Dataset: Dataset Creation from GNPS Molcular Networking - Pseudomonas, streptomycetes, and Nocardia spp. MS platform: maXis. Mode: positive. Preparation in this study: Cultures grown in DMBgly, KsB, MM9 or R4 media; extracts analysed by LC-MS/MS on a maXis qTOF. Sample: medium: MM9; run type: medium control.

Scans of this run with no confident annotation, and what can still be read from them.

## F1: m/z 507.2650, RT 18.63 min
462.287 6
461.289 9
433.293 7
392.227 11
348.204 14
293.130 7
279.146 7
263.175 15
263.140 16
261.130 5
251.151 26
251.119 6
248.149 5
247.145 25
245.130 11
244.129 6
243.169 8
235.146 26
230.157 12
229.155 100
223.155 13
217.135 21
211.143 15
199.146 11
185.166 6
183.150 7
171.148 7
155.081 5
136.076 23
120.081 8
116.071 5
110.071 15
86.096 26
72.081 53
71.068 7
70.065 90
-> By mass alone: 86.096 C5H12N+, 72.081 C4H10N+, 70.065 C4H8N+. Often a marker: 86.096 (leucine or isoleucine immonium), 70.065 (proline immonium); isomers are possible.

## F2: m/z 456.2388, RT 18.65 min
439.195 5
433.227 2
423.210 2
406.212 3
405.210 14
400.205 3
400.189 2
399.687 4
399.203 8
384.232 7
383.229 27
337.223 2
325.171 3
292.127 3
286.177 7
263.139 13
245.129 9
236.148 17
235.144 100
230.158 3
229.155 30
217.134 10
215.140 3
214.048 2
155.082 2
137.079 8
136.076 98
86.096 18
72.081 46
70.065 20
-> By mass alone: 136.076 C8H10NO+, 72.081 C4H10N+, 70.065 C4H8N+. Often a marker: 136.076 (tyrosine immonium), 70.065 (proline immonium); isomers are possible.

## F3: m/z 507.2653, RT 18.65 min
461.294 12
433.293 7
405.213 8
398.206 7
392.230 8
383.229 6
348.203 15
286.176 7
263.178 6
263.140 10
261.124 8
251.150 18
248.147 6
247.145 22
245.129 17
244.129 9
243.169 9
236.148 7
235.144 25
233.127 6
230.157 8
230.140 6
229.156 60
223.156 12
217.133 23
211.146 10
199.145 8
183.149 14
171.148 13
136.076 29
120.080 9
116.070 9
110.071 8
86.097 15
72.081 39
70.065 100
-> By mass alone: 136.076 C8H10NO+, 72.081 C4H10N+, 70.065 C4H8N+. Often a marker: 136.076 (tyrosine immonium), 70.065 (proline immonium); isomers are possible.

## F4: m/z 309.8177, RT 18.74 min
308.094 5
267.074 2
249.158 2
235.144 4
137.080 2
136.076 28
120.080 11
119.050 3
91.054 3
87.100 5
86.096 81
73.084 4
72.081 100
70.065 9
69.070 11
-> By mass alone: 86.096 C5H12N+, 72.081 C4H10N+, 69.070 C5H9+. Often a marker: 86.096 (leucine or isoleucine immonium); isomers are possible.

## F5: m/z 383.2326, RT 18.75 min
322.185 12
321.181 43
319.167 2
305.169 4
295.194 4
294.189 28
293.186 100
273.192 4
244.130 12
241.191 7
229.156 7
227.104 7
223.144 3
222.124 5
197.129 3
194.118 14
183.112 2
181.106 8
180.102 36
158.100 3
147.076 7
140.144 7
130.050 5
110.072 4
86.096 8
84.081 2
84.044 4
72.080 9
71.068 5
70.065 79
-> Ion formula probably C18H31N4O5+.

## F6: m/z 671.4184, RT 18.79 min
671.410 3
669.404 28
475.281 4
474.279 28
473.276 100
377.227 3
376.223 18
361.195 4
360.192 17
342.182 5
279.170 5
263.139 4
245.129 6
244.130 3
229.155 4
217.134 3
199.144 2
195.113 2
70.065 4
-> [M+H]+ of C35H54N6O7; a weak lead is CC(C)CC(NC(=O)C(Cc1ccccc1)NC(=O)C1CCCN1C(=O)C1CCCN1C(=O)C(NC(=O)C(N)C(C)C)C(C)C)C(=O)O or something close to it. Likely class: Polypeptides.
Candidates for C35H54N6O7 [M+H]+, with the chance of each: 0.57 CC(C)CC(NC(=O)C(Cc1ccccc1)NC(=O)C1CCCN1C(=O)C1CCCN1C(=O)C(NC(=O)C(N)C(C)C)C(C)C)C(=O)O | 0.05 CCC(C)C(NC(=O)C(Cc1ccccc1)NC(=O)C1CCCN1C(=O)C1CCCN1C(=O)C(NC(=O)C(N)C(C)C)C(C)C)C(=O)O (in silico) | 0.38 none of these

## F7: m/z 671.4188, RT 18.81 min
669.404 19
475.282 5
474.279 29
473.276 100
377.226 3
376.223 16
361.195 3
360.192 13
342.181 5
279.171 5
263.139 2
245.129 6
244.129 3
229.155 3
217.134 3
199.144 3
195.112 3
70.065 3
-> [M+H]+ of C35H54N6O7; a weak lead is CC(C)CC(NC(=O)C(Cc1ccccc1)NC(=O)C1CCCN1C(=O)C1CCCN1C(=O)C(NC(=O)C(N)C(C)C)C(C)C)C(=O)O or something close to it. Likely class: Polypeptides.
Candidates for C35H54N6O7 [M+H]+, with the chance of each: 0.57 CC(C)CC(NC(=O)C(Cc1ccccc1)NC(=O)C1CCCN1C(=O)C1CCCN1C(=O)C(NC(=O)C(N)C(C)C)C(C)C)C(=O)O | 0.05 CCC(C)C(NC(=O)C(Cc1ccccc1)NC(=O)C1CCCN1C(=O)C1CCCN1C(=O)C(NC(=O)C(N)C(C)C)C(C)C)C(=O)O (in silico) | 0.38 none of these

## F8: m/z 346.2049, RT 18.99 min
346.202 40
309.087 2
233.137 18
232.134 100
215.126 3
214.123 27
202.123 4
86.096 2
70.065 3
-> Ion formula probably C20H28NO4+.

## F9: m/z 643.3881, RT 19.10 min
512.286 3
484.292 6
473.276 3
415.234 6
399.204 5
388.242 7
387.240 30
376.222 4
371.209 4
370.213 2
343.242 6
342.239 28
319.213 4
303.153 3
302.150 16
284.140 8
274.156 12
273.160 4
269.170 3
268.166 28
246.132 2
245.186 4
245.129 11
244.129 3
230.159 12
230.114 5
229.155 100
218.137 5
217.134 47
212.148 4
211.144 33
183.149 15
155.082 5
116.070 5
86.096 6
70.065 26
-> [M+H]+ of C33H50N6O7; a weak lead is CCC(C)C(NC(=O)C1CCCN1C(=O)C(Cc1ccccc1)NC(=O)C1CCCN1C(=O)CN)C(=O)NC(CC(C)C)C(=O)O or something close to it. Likely class: Polypeptides.

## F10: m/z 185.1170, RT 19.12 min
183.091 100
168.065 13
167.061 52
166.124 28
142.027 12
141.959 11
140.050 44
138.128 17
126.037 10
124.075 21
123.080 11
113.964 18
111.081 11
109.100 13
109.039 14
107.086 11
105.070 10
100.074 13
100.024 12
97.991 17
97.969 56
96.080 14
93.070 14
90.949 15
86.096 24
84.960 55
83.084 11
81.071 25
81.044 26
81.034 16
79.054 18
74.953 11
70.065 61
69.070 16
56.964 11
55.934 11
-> By mass alone: 81.071 C6H9+, 81.034 C5H5O+, 79.054 C6H7+.

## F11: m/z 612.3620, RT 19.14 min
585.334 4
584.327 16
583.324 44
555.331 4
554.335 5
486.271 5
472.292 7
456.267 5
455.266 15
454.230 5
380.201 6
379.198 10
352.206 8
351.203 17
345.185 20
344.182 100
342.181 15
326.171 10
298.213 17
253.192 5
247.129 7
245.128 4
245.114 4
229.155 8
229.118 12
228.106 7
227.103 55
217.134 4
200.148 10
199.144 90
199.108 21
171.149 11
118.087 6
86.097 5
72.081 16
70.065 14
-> By mass alone: 171.149 C9H19N2O+, 72.081 C4H10N+, 70.065 C4H8N+.

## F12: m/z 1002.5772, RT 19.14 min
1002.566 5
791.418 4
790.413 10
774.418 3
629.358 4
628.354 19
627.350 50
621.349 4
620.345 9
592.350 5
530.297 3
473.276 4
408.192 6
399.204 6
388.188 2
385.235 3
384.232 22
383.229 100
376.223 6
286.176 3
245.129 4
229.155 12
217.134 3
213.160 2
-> Ion C52H76N9O11+, likely [M+H]+ of C52H75N9O11; structure open.

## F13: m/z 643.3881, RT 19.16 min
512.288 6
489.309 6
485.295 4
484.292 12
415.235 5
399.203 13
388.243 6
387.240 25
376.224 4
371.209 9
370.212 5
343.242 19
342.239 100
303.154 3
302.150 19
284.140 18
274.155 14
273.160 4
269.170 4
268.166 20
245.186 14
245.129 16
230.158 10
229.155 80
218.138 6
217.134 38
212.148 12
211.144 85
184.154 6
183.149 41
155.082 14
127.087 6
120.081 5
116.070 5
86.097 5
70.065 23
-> Ion C33H51N6O7+, likely [M+H]+ of C33H50N6O7; structure open. Likely class: Polypeptides.
Candidates for C33H50N6O7 [M+H]+, with the chance of each: 0.14 CCC(C)C(NC(=O)C1CCCN1C(=O)C(Cc1ccccc1)NC(=O)C1CCCN1C(=O)CN)C(=O)NC(CC(C)C)C(=O)O | 0.09 CCC(C)C(NC(=O)C(NC(=O)C1CCCN1C(=O)C(Cc1ccccc1)NC(=O)C1CCCN1C(=O)CN)C(C)CC)C(=O)O | 0.04 CC(C)CC(NC(=O)C(CC(C)C)NC(=O)C1CCCN1C(=O)C(Cc1ccccc1)NC(=O)C1CCCN1C(=O)CN)C(=O)O (in silico) | 0.73 none of these

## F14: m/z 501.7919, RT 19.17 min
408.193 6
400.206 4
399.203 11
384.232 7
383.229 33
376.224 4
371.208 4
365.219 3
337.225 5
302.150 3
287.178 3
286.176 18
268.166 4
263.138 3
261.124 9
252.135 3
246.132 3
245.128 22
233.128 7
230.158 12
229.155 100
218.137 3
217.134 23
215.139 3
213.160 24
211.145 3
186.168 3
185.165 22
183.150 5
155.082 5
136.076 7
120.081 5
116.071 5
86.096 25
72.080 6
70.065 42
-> By mass alone: 136.076 C8H10NO+, 86.096 C5H12N+, 70.065 C4H8N+. Often a marker: 86.096 (leucine or isoleucine immonium), 70.065 (proline immonium); isomers are possible.

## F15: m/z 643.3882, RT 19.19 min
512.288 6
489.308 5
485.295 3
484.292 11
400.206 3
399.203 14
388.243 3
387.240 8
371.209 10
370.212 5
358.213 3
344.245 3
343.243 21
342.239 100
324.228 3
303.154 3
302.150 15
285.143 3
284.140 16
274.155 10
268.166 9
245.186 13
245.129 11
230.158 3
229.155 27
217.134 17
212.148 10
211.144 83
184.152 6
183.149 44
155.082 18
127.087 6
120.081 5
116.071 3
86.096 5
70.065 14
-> Ion C33H51N6O7+, likely [M+H]+ of C33H50N6O7; structure open. Likely class: Polypeptides.
Candidates for C33H50N6O7 [M+H]+, with the chance of each: 0.14 CCC(C)C(NC(=O)C1CCCN1C(=O)C(Cc1ccccc1)NC(=O)C1CCCN1C(=O)CN)C(=O)NC(CC(C)C)C(=O)O | 0.09 CCC(C)C(NC(=O)C(NC(=O)C1CCCN1C(=O)C(Cc1ccccc1)NC(=O)C1CCCN1C(=O)CN)C(C)CC)C(=O)O | 0.04 CC(C)CC(NC(=O)C(CC(C)C)NC(=O)C1CCCN1C(=O)C(Cc1ccccc1)NC(=O)C1CCCN1C(=O)CN)C(=O)O (in silico) | 0.73 none of these
